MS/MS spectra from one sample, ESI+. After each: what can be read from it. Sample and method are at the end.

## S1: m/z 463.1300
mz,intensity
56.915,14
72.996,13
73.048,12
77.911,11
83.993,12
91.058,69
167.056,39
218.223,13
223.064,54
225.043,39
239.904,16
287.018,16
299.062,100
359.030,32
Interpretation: Tentative composition C23H22F3N2O3S+. Confidence 0.90. Retention time: 1.5 min.
Annotated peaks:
91.058: C4H11S+
287.018: C15H8FO3S+ (loss of C8H14F2N2)
299.062: C16H13NO3S+•
359.030: C17H9F2N2O3S+ (loss of C6H13F)

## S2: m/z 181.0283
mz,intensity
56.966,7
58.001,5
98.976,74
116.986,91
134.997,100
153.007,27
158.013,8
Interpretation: Likely calcium adduct ion: CaC6H9N2O2+. Confidence 0.89. Retention time: 1.5 min.

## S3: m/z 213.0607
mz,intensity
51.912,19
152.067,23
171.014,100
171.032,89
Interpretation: Tentative composition C6H13O8+. The spectrum may be mixed. Retention time: 1.5 min.

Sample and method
Species: Homo sapiens
Mass spectrometer: Thermo Scientific Q Exactive Orbitrap
Time: 12 months after transplantation
Method: lipidomics positive mode
Treatment: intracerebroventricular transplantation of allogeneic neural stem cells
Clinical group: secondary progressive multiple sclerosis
Material: cerebrospinal fluid
Sample: time group: FU12
Study: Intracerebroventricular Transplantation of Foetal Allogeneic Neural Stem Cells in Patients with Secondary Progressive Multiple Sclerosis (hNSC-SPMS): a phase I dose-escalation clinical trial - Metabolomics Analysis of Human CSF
